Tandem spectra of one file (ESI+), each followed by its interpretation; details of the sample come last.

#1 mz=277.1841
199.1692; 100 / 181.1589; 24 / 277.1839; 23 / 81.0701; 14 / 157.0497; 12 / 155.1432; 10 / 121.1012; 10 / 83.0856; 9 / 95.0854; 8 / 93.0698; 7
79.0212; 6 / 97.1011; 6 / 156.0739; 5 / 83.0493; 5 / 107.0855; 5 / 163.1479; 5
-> Fragments with one fitting formula: 155.1432 C10H19O+, 97.1011 C7H13+, 83.0856 C6H11+. Ranked ion formulas (unconfirmed): C14H29O3S+ (84% of fragment height). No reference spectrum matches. It comes off at 205 s.

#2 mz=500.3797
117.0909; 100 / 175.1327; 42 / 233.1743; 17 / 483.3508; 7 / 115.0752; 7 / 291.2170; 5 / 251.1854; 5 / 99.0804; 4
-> [M+NH4]+ of C24H50O9, probably PPG (8), CC(O)COC(C)COC(C)COC(C)COC(C)COC(C)COC(C)COC(C)CO. Likely class: Organooxygen compounds. (p = 0.76). It comes off at 221 s.
Peaks:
- 483.3508 = C24H51O9+
- 251.1854 = C12H27O5+
- 233.1743 = C12H25O4+
- 175.1327 = C9H19O3+
- 117.0909 = C6H13O2+
- 115.0752 = C6H11O2+
- 99.0804 = C6H11O+
Structure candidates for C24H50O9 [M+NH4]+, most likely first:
- PPG (8), CC(O)COC(C)COC(C)COC(C)COC(C)COC(C)COC(C)COC(C)CO 76%
- OCCCOCCCOCCCOCCCOCCCOCCCOCCCOCCCO 5%
- CC(O)COC(C)COC(C)COC(C)COCC(C)OCC(C)OCC(C)OCC(C)O 4%
- none of these 15%

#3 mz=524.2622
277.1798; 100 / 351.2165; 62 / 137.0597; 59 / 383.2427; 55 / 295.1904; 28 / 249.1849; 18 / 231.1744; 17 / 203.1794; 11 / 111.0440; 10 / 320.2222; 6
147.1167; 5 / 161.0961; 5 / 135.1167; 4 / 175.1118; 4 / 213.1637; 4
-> Tentative composition C23H43NO10P+. This ion alone may not settle the call. (p = 0.65). It comes off at 219 s.
Peaks:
- 383.2427 = C21H35O6+
- 351.2165 = C20H31O5+
- 320.2222 = C19H30NO3+
- 295.1904 = C17H27O4+
- 277.1798 = C17H25O3+
- 249.1849 = C16H25O2+
- 231.1744 = C16H23O+
- 213.1637 = C16H21+
- 203.1794 = C15H23+
- 175.1118 = C12H15O+
- 161.0961 = C11H13O+
- 147.1167 = C11H15+
- 137.0597 = C8H9O2+
- 135.1167 = C10H15+
- 111.0440 = C6H7O2+

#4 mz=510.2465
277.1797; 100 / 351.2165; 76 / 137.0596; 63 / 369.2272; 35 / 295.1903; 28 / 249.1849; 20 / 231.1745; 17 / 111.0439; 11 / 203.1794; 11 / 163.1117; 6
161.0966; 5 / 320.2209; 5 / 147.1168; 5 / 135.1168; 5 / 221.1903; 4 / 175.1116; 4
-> Mass differences fit C2H8NO4P to 369.2272. Ranked ion formulas (unconfirmed): C22H41NO10P+ (100% of fragment height); C27H37NNaO7+ (100% of fragment height). Assuming C22H41NO10P+: assigned ions: 369.2272 C20H33O6+, 351.2165 C20H31O5+, 320.2209 C19H30NO3+, 295.1903 C17H27O4+, 277.1797 C17H25O3+, 249.1849 C16H25O2+, 231.1745 C16H23O+, 221.1903 C15H25O+, 203.1794 C15H23+, 175.1116 C12H15O+, 163.1117 C11H15O+, 161.0966 C11H13O+, 147.1168 C11H15+, 137.0596 C8H9O2+, 135.1168 C10H15+, 111.0439 C6H7O2+. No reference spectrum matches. It comes off at 199 s.

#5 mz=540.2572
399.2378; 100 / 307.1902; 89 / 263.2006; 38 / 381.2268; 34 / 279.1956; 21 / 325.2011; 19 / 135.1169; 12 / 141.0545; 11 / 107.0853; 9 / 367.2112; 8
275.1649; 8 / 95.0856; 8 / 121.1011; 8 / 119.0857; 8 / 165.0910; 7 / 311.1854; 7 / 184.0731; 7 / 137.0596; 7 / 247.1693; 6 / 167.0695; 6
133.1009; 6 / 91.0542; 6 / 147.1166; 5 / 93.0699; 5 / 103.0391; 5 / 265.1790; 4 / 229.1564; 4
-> Mass differences fit C2H8NO4P to 399.2378. Fragments with one fitting formula: 141.0545 C7H9O3+, 135.1169 C10H15+, 133.1009 C10H13+, 121.1011 C9H13+, 119.0857 C9H11+, 107.0853 C8H11+, 95.0856 C7H11+, 91.0542 C7H7+. Ranked ion formulas (unconfirmed): C28H39NNaO8+ (97% of fragment height). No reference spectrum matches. It comes off at 195 s.

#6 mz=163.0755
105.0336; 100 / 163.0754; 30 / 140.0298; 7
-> Likely formula C10H10O2 ([M+H]+, ion C10H11O2+). (p = 0.86). It comes off at 219 s.
Peaks:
- 163.0754 = C10H11O2+ (precursor)
- 105.0336 = C7H5O+
Structure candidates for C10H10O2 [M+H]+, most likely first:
- Allyl benzoate, C=CCOC(=O)c1ccccc1 36%
- Benzoylacetone, CC(=O)CC(=O)c1ccccc1 21%
- 1-(7-methoxycyclohepta-1,3,4,6-tetraen-1-yl)ethanone, COC1=CC=C=CC=C1C(C)=O 13%
- none of these 30%

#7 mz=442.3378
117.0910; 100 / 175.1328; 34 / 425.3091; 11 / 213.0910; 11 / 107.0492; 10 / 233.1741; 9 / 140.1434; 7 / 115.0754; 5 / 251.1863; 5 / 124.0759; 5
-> [M+NH4]+ of C21H44O8, probably PPG (7), CC(O)COC(C)COC(C)COC(C)COC(C)COC(C)COC(C)CO. Likely class: Organooxygen compounds. (p = 0.74). It comes off at 208 s.
Peaks:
- 425.3091 = C21H45O8+
- 251.1863 = C12H27O5+
- 233.1741 = C12H25O4+
- 175.1328 = C9H19O3+
- 117.0910 = C6H13O2+
- 115.0754 = C6H11O2+
- 107.0492 = C7H7O+
Structure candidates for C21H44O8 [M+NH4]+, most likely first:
- PPG (7), CC(O)COC(C)COC(C)COC(C)COC(C)COC(C)COC(C)CO 74%
- CC(O)COCC(C)OCC(C)OCC(C)OCC(C)OCC(C)OCC(C)O 4%
- none of these 22%

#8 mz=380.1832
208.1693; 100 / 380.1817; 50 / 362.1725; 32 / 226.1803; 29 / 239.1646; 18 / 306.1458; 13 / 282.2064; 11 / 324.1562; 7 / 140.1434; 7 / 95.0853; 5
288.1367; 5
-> Mass differences fit H2O to 362.1725, H3PO4 to 282.2064, C2H8NO4P to 239.1646. Ranked ion formulas (unconfirmed): C16H31NO7P+ (94% of fragment height); C17H31ClNO6+ (94% of fragment height); C21H27NNaO4+ (88% of fragment height). Top candidate: [M+H]+ of C16H30NO7P. Assuming C16H31NO7P+: fragment formulas: 362.1725 C16H29NO6P+, 324.1562 C13H27NO6P+, 306.1458 C13H25NO5P+, 288.1367 C13H23NO4P+, 282.2064 C16H28NO3+, 239.1646 C14H23O3+, 226.1803 C13H24NO2+, 208.1693 C13H22NO+, 140.1434 C9H18N+, 95.0853 C7H11+. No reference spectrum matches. It comes off at 195 s.

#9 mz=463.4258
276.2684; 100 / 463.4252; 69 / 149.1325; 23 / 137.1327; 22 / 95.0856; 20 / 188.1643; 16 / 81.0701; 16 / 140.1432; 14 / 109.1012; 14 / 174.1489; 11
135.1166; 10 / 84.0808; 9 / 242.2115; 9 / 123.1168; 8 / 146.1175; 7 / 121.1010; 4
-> Likely formula C29H54N2O2 ([M+H]+, ion C29H55N2O2+). (p = 0.74). It comes off at 223 s.
Peaks:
- 463.4252 = C29H55N2O2+ (precursor)
- 276.2684 = C19H34N+
- 242.2115 = C14H28NO2+
- 188.1643 = C10H22NO2+
- 174.1489 = C9H20NO2+
- 149.1325 = C11H17+
- 146.1175 = C7H16NO2+
- 140.1432 = C9H18N+
- 137.1327 = C10H17+
- 135.1166 = C10H15+
- 123.1168 = C9H15+
- 121.1010 = C9H13+
- 109.1012 = C8H13+
- 95.0856 = C7H11+
- 84.0808 = C5H10N+
- 81.0701 = C6H9+

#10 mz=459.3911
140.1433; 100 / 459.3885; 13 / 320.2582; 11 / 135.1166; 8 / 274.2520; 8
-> Fragments with one fitting formula: 140.1433 C9H18N+, 135.1166 C10H15+. Ranked ion formulas (unconfirmed): C24H51N4O4+ (72% of fragment height). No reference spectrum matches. It comes off at 225 s.

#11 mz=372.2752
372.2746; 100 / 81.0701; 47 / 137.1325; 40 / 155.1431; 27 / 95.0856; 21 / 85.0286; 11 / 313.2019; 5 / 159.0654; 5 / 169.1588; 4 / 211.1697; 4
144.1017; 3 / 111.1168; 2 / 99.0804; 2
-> Tentative composition C20H38NO5+. A better scan would help confirm this. (p = 0.78). It comes off at 226 s.
Peaks:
- 372.2746 = C20H38NO5+ (precursor)
- 313.2019 = C17H29O5+
- 211.1697 = C13H23O2+
- 169.1588 = C11H21O+
- 159.0654 = C7H11O4+
- 155.1431 = C10H19O+
- 144.1017 = C7H14NO2+
- 137.1325 = C10H17+
- 111.1168 = C8H15+
- 99.0804 = C6H11O+
- 95.0856 = C7H11+
- 85.0286 = C4H5O2+
- 81.0701 = C6H9+

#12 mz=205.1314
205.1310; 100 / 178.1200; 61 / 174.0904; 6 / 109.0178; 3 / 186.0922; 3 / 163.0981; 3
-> Tentative composition C10H18N2NaO+. (p = 0.51). It comes off at 182 s.
Peaks:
- 205.1310 = C10H18N2NaO+ (precursor)
- 178.1200 = C9H17NNaO+

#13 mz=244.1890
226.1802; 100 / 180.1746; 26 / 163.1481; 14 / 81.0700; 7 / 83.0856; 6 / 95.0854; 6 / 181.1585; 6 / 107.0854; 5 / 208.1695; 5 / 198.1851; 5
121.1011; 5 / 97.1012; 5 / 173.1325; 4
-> Fragments with one fitting formula: 95.0854 C7H11+, 83.0856 C6H11+, 81.0700 C6H9+. Formula: undetermined. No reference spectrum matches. It comes off at 217 s.

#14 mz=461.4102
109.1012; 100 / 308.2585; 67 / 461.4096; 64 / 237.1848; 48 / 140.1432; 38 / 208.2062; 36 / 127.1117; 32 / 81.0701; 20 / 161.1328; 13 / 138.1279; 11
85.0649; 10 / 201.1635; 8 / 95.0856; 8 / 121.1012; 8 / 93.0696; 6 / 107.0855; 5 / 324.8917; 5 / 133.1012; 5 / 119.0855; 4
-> Tentative composition C29H53N2O2+. (p = 0.59). It comes off at 193 s.
Peaks:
- 461.4096 = C29H53N2O2+ (precursor)
- 308.2585 = C19H34NO2+
- 237.1848 = C15H25O2+
- 208.2062 = C14H26N+
- 201.1635 = C15H21+
- 161.1328 = C12H17+
- 140.1432 = C9H18N+
- 138.1279 = C9H16N+
- 133.1012 = C10H13+
- 127.1117 = C8H15O+
- 121.1012 = C9H13+
- 119.0855 = C9H11+
- 109.1012 = C8H13+
- 107.0855 = C8H11+
- 95.0856 = C7H11+
- 93.0696 = C7H9+
- 85.0649 = C5H9O+
- 81.0701 = C6H9+

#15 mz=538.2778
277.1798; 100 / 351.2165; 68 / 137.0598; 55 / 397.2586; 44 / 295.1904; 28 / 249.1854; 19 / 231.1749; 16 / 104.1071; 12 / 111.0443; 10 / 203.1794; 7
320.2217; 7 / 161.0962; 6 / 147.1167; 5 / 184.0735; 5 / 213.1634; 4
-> Mass differences fit C2H8NO4P to 397.2586. Fragments with one fitting formula: 147.1167 C11H15+, 111.0443 C6H7O2+, 104.1071 C5H14NO+. Ranked ion formulas (unconfirmed): C24H45NO10P+ (97% of fragment height); C29H41NNaO7+ (97% of fragment height). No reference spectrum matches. It comes off at 228 s.

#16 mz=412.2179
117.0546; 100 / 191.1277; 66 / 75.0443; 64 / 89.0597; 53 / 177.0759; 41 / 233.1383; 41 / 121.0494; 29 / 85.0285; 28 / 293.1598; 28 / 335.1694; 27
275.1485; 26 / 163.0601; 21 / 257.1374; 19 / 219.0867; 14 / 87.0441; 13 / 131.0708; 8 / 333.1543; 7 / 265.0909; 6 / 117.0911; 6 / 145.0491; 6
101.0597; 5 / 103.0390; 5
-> Tentative composition C17H34NO10+. (p = 0.81). It comes off at 222 s.
Peaks:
- 335.1694 = C15H27O8+
- 333.1543 = C15H25O8+
- 293.1598 = C13H25O7+
- 275.1485 = C13H23O6+
- 265.0909 = C10H17O8+
- 233.1383 = C11H21O5+
- 219.0867 = C9H15O6+
- 191.1277 = C9H19O4+
- 177.0759 = C7H13O5+
- 163.0601 = C6H11O5+
- 145.0491 = C6H9O4+
- 131.0708 = C6H11O3+
- 121.0494 = C4H9O4+
- 117.0911 = C6H13O2+
- 117.0546 = C5H9O3+
- 103.0390 = C4H7O3+
- 101.0597 = C5H9O2+
- 89.0597 = C4H9O2+
- 87.0441 = C4H7O2+
- 85.0285 = C4H5O2+
- 75.0443 = C3H7O2+

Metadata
Organism: Tunicata
Acquired on: Q Exactive
Preparation in this study: Frozen tunicate tissue extracted with dichloromethane-methanol (2:1); reverse phase C18 LC, ESI positive, Q Exactive.
This injection: material: tunicate tissue; method: C18 reverse phase, ESI positive, Q Exactive; extract: dichloromethane-methanol (2:1); strain: Didemnum sp - Yellow
Study: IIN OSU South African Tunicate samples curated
